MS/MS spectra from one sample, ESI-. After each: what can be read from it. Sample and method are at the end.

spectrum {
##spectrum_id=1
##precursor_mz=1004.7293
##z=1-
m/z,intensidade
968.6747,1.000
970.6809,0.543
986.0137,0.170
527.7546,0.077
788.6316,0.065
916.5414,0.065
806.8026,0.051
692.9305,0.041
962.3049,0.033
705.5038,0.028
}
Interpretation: Peaks explained: 970.6809 C53H96NO14-, 788.6316 C44H86NO10-. A weak lead: Hex2Cer 41:1;O2, C53H101NO13, [M+HCOO]-. It comes off at 96.9 min. CE 35.

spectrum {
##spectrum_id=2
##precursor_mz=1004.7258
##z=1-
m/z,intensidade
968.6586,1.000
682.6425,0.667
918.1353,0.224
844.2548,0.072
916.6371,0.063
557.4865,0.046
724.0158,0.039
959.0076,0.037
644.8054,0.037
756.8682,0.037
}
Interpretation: Best ion formula, uncertain: C54H102NO15-. Another ion of the same compound would help confirm this. Much of the strong signal is not assigned to this ion. It comes off at 95.7 min. CE 35.

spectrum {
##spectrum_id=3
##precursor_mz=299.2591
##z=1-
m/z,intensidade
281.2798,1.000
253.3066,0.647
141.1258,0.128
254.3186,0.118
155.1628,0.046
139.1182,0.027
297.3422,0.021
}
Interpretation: Best ion formula, uncertain: C18H35O3-. Much of the strong signal is not assigned to this ion. It comes off at 95.1 min. CE 35.

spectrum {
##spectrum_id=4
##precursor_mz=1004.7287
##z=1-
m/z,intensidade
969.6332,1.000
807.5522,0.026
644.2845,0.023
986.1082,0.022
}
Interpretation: Best ion formula, uncertain: C54H102NO15-. Much of the strong signal is not assigned to this ion. It comes off at 97.4 min. CE 35.

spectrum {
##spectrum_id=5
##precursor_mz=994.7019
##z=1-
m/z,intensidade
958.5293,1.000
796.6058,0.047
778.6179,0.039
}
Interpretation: Best ion formula, uncertain: C53H101ClNO13-. Another ion of the same compound would help confirm this. Much of the strong signal is not assigned to this ion. It comes off at 95.6 min. CE 35.

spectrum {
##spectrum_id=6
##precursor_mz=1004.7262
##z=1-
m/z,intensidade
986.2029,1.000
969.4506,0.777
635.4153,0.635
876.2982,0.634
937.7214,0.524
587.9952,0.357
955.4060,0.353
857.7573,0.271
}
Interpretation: Best ion formula, uncertain: C54H102NO15-. Much of the strong signal is not assigned to this ion. It comes off at 92.5 min. CE 35.

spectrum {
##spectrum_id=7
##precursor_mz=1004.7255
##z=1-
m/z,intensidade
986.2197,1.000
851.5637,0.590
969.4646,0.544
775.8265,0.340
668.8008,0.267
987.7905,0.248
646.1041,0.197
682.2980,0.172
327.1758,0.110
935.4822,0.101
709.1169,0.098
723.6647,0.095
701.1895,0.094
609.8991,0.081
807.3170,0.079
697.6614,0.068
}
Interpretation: Best ion formula, uncertain: C54H102NO15-. Another ion of the same compound would help confirm this. Much of the strong signal is not assigned to this ion. It comes off at 95.7 min. CE 35.

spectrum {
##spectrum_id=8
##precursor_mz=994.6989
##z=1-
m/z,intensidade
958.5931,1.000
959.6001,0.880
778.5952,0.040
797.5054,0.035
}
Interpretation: Best ion formula, uncertain: C53H101ClNO13-. Another ion of the same compound would help confirm this. Much of the strong signal is not assigned to this ion. It comes off at 95.7 min. CE 35.

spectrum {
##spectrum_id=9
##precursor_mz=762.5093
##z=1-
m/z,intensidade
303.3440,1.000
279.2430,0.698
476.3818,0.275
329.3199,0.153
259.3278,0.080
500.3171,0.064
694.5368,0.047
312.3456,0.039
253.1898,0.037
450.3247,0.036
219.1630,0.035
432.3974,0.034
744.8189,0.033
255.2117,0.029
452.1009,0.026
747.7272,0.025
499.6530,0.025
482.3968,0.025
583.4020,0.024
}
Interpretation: Main product ions: 500.3171 C26H47NO6P-, 329.3199 C24H41-. Best ion formula, uncertain: C43H73NO8P-. Much of the strong signal is not assigned to this ion. It comes off at 94.1 min. CE 35.

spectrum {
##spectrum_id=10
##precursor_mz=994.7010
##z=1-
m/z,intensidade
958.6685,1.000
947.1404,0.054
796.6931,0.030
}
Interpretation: Best ion formula, uncertain: C53H101ClNO13-. Another ion of the same compound would help confirm this. It comes off at 95.7 min. CE 35.

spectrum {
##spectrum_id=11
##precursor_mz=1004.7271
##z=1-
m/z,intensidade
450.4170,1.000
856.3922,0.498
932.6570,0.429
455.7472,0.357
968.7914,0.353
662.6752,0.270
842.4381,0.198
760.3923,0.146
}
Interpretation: Best ion formula, uncertain: C54H102NO15-. Much of the strong signal is not assigned to this ion. It comes off at 93.6 min. CE 35.

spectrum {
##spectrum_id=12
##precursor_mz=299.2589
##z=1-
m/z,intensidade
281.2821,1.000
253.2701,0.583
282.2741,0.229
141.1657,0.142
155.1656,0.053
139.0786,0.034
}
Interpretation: Best ion formula, uncertain: C18H35O3-. Much of the strong signal is not assigned to this ion. It comes off at 95.6 min. CE 35.

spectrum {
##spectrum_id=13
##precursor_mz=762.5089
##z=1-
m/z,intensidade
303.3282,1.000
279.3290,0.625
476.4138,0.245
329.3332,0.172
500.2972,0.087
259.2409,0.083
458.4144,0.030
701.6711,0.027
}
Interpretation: Best ion formula, uncertain: C43H73NO8P-. This scan alone may not settle the call. Much of the strong signal is not assigned to this ion. It comes off at 93.3 min. CE 35.

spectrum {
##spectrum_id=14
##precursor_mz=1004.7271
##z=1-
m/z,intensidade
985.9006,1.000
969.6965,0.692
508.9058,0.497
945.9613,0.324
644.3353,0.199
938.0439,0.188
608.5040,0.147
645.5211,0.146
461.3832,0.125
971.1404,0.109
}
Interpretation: Losses from the precursor: H2O + NH3 to 969.6965. Best ion formula, uncertain: C54H102NO15-. Much of the strong signal is not assigned to this ion. It comes off at 93.8 min. CE 35.

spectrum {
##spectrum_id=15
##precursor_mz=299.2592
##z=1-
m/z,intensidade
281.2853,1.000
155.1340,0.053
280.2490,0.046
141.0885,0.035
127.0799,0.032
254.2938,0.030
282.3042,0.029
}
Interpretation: Best ion formula, uncertain: C18H35O3-. Much of the strong signal is not assigned to this ion. It comes off at 94.9 min. CE 35.

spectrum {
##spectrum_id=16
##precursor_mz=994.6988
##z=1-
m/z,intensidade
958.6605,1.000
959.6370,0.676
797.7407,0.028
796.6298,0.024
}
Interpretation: A weak lead: Hex2Cer 41:1;O2, C53H101NO13, [M+Cl]-. Another ion of the same compound would help confirm this. It comes off at 95.8 min. CE 35.

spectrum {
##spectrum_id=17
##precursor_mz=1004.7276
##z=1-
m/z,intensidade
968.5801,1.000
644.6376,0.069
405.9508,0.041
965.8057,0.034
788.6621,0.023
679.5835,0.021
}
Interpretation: Best ion formula, uncertain: C54H102NO15-. Much of the strong signal is not assigned to this ion. It comes off at 94.1 min. CE 35.

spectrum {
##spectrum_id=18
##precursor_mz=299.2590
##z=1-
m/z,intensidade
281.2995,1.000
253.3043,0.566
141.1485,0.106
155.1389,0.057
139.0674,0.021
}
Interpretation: Best ion formula, uncertain: C18H35O3-. Much of the strong signal is not assigned to this ion. It comes off at 95.7 min. CE 35.

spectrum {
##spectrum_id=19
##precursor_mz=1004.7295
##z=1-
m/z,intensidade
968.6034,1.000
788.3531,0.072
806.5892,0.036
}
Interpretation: Best ion formula, uncertain: C54H102NO15-. Much of the strong signal is not assigned to this ion. It comes off at 97.6 min. CE 35.

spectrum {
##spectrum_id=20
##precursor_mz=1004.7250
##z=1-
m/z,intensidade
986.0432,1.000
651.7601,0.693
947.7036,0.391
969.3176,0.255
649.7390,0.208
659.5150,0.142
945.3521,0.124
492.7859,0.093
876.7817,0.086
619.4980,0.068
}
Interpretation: Best ion formula, uncertain: C54H102NO15-. Another ion of the same compound would help confirm this. It comes off at 95.6 min. CE 35.

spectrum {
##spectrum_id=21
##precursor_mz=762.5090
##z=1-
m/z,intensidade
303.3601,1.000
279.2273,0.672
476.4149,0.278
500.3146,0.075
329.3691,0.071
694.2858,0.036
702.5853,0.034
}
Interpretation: Best ion formula, uncertain: C43H73NO8P-. Much of the strong signal is not assigned to this ion. It comes off at 93.3 min. CE 35.

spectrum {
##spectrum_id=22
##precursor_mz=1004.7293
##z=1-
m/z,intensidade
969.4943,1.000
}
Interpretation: Best ion formula, uncertain: C54H102NO15-. Much of the strong signal is not assigned to this ion. It comes off at 96.9 min. CE 35.

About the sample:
Listed for the study as a whole: food metagenome, blank sample
Mass spectrometer: LTQ-FT (Thermo Fisher Scientific)
Sample metadata: organism: food metagenome; food: Cheese (Parmesan)
Dataset: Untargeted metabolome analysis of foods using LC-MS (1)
